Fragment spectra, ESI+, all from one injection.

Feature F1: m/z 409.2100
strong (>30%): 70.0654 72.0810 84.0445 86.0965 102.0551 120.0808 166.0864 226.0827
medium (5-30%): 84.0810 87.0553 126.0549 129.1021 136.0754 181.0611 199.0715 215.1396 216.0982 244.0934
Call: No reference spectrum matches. No formula scored well. By mass alone: 136.0754 C8H10NO+, 126.0549 C6H8NO2+, 120.0808 C8H10N+, 102.0551 C4H8NO2+, 87.0553 C3H7N2O+, 86.0965 C5H12N+, 84.0810 C5H10N+, 84.0445 C4H6NO+, 72.0810 C4H10N+, 70.0654 C4H8N+. RT 0.8 min.

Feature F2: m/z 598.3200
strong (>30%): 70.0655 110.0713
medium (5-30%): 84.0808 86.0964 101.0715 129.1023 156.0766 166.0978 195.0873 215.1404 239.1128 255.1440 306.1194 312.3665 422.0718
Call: Likely formula C26H43N7O9 ([M+H]+, ion C26H44N7O9+). RT 0.9 min.
Peak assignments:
- 255.1440: C10H23O7+
- 166.0978: C8H12N3O+
- 156.0766: C6H10N3O2+
- 110.0713: C5H8N3+
- 101.0715: C4H9N2O+
- 86.0964: C5H12N+
- 84.0808: C5H10N+
- 70.0655: C4H8N+

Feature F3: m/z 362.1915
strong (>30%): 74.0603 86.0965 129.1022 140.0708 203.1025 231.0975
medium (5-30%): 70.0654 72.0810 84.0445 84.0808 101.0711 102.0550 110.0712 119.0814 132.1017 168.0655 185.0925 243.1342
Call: Tentatively Thr-Glu-Ile, CCC(C)C(NC(=O)C(CCC(=O)O)NC(=O)C(N)C(C)O)C(=O)O or a related isomer (C15H27N3O7, [M+H]+). Class: Polypeptides. RT 0.9 min.
Possible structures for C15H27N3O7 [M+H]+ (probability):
- 0.25 Thr-Glu-Leu, CC(C)CC(NC(=O)C(CCC(=O)O)NC(=O)C(N)C(C)O)C(=O)O
- 0.09 Thr-Glu-Ile, CCC(C)C(NC(=O)C(CCC(=O)O)NC(=O)C(N)C(C)O)C(=O)O
- 0.66 not listed
Peak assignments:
- 243.1342: C11H19N2O4+ (loss of C4H9NO3)
- 231.0975: C9H15N2O5+ (loss of C6H13NO2)
- 203.1025: C8H15N2O4+ (loss of C7H13NO3)
- 185.0925: C8H13N2O3+ (loss of C7H15NO4)
- 168.0655: C8H10NO3+ (loss of C7H18N2O4)
- 140.0708: C7H10NO2+
- 132.1017: C6H14NO2+
- 119.0814: C4H11N2O2+
- 110.0712: C5H8N3+
- 102.0550: C4H8NO2+
- 101.0711: C4H9N2O+
- 86.0965: C5H12N+
- 84.0808: C5H10N+
- 84.0445: C4H6NO+
- 74.0603: C3H8NO+
- 72.0810: C4H10N+
- 70.0654: C4H8N+

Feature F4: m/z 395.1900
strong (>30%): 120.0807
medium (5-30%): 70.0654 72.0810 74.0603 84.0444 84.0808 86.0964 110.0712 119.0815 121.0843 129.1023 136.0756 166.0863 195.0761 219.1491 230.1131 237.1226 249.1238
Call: Tentative composition C18H27N4O6+. A better scan would help confirm this. RT 0.8 min.
Possible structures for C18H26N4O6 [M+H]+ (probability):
- 0.12 Val-Asn-Tyr, CC(C)C(N)C(=O)NC(CC(N)=O)C(=O)NC(Cc1ccc(O)cc1)C(=O)O
- 0.88 not listed
Peak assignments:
- 249.1238: C13H17N2O3+ (loss of C5H10N2O3)
- 237.1226: C12H17N2O3+ (loss of C6H10N2O3)
- 230.1131: C9H16N3O4+ (loss of C9H11NO2)
- 219.1491: C13H19N2O+ (loss of C5H8N2O5)
- 195.0761: C9H11N2O3+
- 166.0863: C9H12NO2+
- 136.0756: C8H10NO+
- 120.0807: C8H10N+
- 119.0815: C4H11N2O2+
- 110.0712: C5H8N3+
- 86.0964: C5H12N+
- 84.0808: C5H10N+
- 84.0444: C4H6NO+
- 74.0603: C3H8NO+
- 72.0810: C4H10N+
- 70.0654: C4H8N+

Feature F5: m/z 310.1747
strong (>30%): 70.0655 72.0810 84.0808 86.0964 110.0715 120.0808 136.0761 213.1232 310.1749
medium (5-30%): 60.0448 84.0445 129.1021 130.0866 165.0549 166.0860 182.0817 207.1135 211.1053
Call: Likely formula C13H25N3O4 ([M+Na]+, ion C13H25N3NaO4+). RT 0.8 min.
Peak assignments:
- 310.1749: C13H25N3NaO4+ (precursor)
- 213.1232: C10H17N2O3+ (loss of C3H8NNaO)
- 211.1053: C8H16N2NaO3+ (loss of C5H9NO)
- 207.1135: C11H15N2O2+ (loss of C2H10NNaO2)
- 182.0817: C9H12NO3+ (loss of C4H13N2NaO)
- 166.0860: C9H12NO2+ (loss of C4H13N2NaO2)
- 165.0549: C9H9O3+ (loss of C4H16N3NaO)
- 136.0761: C8H10NO+ (loss of C5H15N2NaO3)
- 130.0866: C6H12NO2+ (loss of C7H13N2NaO2)
- 120.0808: C8H10N+ (loss of C5H15N2NaO4)
- 110.0715: C5H8N3+
- 86.0964: C5H12N+
- 84.0808: C5H10N+
- 84.0445: C4H6NO+
- 72.0810: C4H10N+
- 70.0655: C4H8N+
- 60.0448: C2H6NO+

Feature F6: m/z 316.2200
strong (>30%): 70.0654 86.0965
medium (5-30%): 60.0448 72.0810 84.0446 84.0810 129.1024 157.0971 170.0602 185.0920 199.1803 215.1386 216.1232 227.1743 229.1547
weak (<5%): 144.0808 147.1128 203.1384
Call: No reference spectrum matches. No formula scored well. By mass alone: 86.0965 C5H12N+, 84.0810 C5H10N+, 84.0446 C4H6NO+, 72.0810 C4H10N+, 70.0654 C4H8N+, 60.0448 C2H6NO+. RT 0.8 min.

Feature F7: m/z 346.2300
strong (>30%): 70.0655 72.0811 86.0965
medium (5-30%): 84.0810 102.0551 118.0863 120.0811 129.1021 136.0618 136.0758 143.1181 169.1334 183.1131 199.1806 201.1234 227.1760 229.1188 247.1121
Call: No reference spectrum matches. No formula scored well. By mass alone: 143.1181 C7H15N2O+, 136.0758 C8H10NO+, 136.0618 C5H6N5+, 120.0811 C8H10N+, 118.0863 C5H12NO2+, 102.0551 C4H8NO2+, 86.0965 C5H12N+, 84.0810 C5H10N+, 72.0811 C4H10N+, 70.0655 C4H8N+. RT 0.9 min.

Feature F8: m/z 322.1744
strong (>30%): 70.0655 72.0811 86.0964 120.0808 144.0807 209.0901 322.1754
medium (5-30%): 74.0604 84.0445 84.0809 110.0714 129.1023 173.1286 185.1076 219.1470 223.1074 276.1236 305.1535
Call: Tentative composition C14H25N3NaO4+. RT 0.8 min.
Peak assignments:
- 322.1754: C14H25N3NaO4+ (precursor)
- 223.1074: C11H15N2O3+ (loss of C3H10NNaO)
- 219.1470: C11H20N2NaO+ (loss of C3H5NO3)
- 209.0901: C8H14N2NaO3+ (loss of C6H11NO)
- 185.1076: C12H13N2+ (loss of C2H12NNaO4)
- 173.1286: C8H17N2O2+ (loss of C6H8NNaO2)
- 144.0807: C10H10N+ (loss of C4H15N2NaO4)
- 120.0808: C8H10N+
- 110.0714: C5H8N3+
- 86.0964: C5H12N+
- 84.0809: C5H10N+
- 84.0445: C4H6NO+
- 74.0604: C3H8NO+
- 72.0811: C4H10N+
- 70.0655: C4H8N+

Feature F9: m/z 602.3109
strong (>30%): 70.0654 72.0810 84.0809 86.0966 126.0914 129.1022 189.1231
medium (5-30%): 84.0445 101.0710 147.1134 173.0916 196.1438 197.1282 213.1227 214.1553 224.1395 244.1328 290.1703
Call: Tentative composition C28H48N3O9S+. The call may need more than this one scan. RT 0.8 min.
Peak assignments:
- 290.1703: C12H24N3O5+
- 244.1328: C15H18NO2+
- 224.1395: C11H18N3O2+
- 214.1553: C10H20N3O2+
- 213.1227: C10H17N2O3+
- 197.1282: C10H17N2O2+
- 196.1438: C10H18N3O+
- 189.1231: C8H17N2O3+
- 173.0916: C7H13N2O3+
- 147.1134: C6H15N2O2+
- 126.0914: C7H12NO+
- 101.0710: C4H9N2O+
- 86.0966: C5H12N+
- 84.0809: C5H10N+
- 84.0445: C4H6NO+
- 72.0810: C4H10N+
- 70.0654: C4H8N+

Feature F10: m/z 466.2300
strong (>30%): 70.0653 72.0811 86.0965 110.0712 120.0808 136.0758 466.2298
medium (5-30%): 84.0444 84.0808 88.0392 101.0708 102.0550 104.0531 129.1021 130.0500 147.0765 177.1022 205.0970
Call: Tentative composition C21H32N5O7+. Another ion of the same compound would help confirm this. RT 0.8 min.
Peak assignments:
- 466.2298: C21H32N5O7+ (precursor)
- 205.0970: C11H13N2O2+
- 177.1022: C10H13N2O+
- 147.0765: C5H11N2O3+
- 136.0758: C8H10NO+
- 130.0500: C5H8NO3+
- 120.0808: C8H10N+
- 110.0712: C5H8N3+
- 102.0550: C4H8NO2+
- 101.0708: C4H9N2O+
- 88.0392: C3H6NO2+
- 86.0965: C5H12N+
- 84.0808: C5H10N+
- 84.0444: C4H6NO+
- 72.0811: C4H10N+
- 70.0653: C4H8N+

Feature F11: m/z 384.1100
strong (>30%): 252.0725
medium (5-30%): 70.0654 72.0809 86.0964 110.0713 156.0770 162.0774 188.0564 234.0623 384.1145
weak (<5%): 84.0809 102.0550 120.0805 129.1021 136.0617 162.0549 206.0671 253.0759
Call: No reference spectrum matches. No formula scored well. By mass alone: 162.0774 C7H8N5+, 110.0713 C5H8N3+, 86.0964 C5H12N+, 72.0809 C4H10N+, 70.0654 C4H8N+. RT 0.9 min.

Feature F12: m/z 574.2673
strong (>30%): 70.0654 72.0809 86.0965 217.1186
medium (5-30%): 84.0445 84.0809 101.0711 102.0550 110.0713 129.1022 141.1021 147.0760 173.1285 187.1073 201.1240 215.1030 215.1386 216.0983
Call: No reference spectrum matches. No formula scored well. By mass alone: 173.1285 C8H17N2O2+, 147.0760 C5H11N2O3+, 141.1021 C7H13N2O+, 110.0713 C5H8N3+, 102.0550 C4H8NO2+, 101.0711 C4H9N2O+, 86.0965 C5H12N+, 84.0809 C5H10N+, 84.0445 C4H6NO+, 72.0809 C4H10N+, 70.0654 C4H8N+. RT 0.8 min.

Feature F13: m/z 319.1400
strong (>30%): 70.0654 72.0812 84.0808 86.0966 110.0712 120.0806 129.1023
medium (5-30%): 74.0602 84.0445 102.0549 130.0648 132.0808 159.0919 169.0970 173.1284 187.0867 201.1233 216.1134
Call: Tentatively NCC(=O)NC(Cc1c[nH]c2ccccc12)C(=O)NCC(=O)O or a related isomer (C15H18N4O4, [M+H]+). RT 0.9 min.
Possible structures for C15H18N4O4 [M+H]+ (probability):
- 0.56 NCC(=O)NC(Cc1c[nH]c2ccccc12)C(=O)NCC(=O)O
- 0.44 not listed
Peak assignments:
- 216.1134: C12H14N3O+ (loss of C3H5NO3)
- 187.0867: C11H11N2O+ (loss of C4H8N2O3)
- 169.0970: C8H13N2O2+ (loss of C7H6N2O2)
- 159.0919: C10H11N2+ (loss of C5H8N2O4)
- 132.0808: C9H10N+ (loss of C6H9N3O4)
- 130.0648: C9H8N+ (loss of C6H11N3O4)
- 120.0806: C8H10N+ (loss of C7H9N3O4)
- 110.0712: C5H8N3+
- 102.0549: C4H8NO2+
- 86.0966: C5H12N+
- 84.0808: C5H10N+
- 84.0445: C4H6NO+
- 74.0602: C3H8NO+
- 72.0812: C4H10N+
- 70.0654: C4H8N+

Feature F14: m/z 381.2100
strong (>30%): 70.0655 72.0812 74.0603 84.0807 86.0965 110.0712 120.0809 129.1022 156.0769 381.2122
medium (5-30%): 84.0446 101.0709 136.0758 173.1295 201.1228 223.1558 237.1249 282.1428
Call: Likely formula C16H30N4O5 ([M+Na]+, ion C16H30N4NaO5+). Another ion of the same compound would help confirm this. RT 0.8 min.
Peak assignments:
- 381.2122: C16H30N4NaO5+ (precursor)
- 282.1428: C11H21N3NaO4+ (loss of C5H9NO)
- 223.1558: C11H19N4O+ (loss of C5H11NaO4)
- 201.1228: C9H17N2O3+ (loss of C7H13N2NaO2)
- 156.0769: C6H10N3O2+
- 136.0758: C8H10NO+
- 120.0809: C8H10N+
- 110.0712: C5H8N3+
- 101.0709: C4H9N2O+
- 86.0965: C5H12N+
- 84.0807: C5H10N+
- 84.0446: C4H6NO+
- 74.0603: C3H8NO+
- 72.0812: C4H10N+
- 70.0655: C4H8N+

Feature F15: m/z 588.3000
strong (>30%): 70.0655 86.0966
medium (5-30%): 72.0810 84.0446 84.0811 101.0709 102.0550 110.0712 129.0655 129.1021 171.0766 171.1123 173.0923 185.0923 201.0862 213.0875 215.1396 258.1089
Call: Tentative composition C29H42N5O8+. The call may need more than this one scan. RT 0.9 min.
Possible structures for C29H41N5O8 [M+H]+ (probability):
- 0.21 CC(C)C(NC(=O)C1CCCN1)C(=O)NC(CCC(=O)O)C(=O)N1CCCC1C(=O)NC(Cc1ccccc1)C(=O)O
- 0.03 CC(C)C(N)C(=O)N1CCCC1C(=O)NC(CCC(=O)O)C(=O)N1CCCC1C(=O)NC(Cc1ccccc1)C(=O)O (in silico)
- 0.76 not listed
Peak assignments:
- 258.1089: C10H16N3O5+
- 215.1396: C10H19N2O3+
- 213.0875: C9H13N2O4+
- 201.0862: C8H13N2O4+
- 185.0923: C8H13N2O3+
- 173.0923: C7H13N2O3+
- 171.1123: C8H15N2O2+
- 171.0766: C7H11N2O3+
- 129.0655: C5H9N2O2+
- 110.0712: C5H8N3+
- 102.0550: C4H8NO2+
- 101.0709: C4H9N2O+
- 86.0966: C5H12N+
- 84.0811: C5H10N+
- 84.0446: C4H6NO+
- 72.0810: C4H10N+
- 70.0655: C4H8N+

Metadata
Source: Mus musculus
Mass spectrometer: Q Exactive
Preparation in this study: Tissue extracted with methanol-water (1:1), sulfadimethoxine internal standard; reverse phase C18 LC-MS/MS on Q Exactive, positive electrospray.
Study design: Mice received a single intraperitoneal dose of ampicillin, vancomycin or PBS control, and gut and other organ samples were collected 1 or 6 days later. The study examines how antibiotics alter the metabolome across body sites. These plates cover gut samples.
Extract: methanol-water (1:1)
Method: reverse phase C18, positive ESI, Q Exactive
Material: jejunum
Title: ABX 3D Mouse Plates 1-16
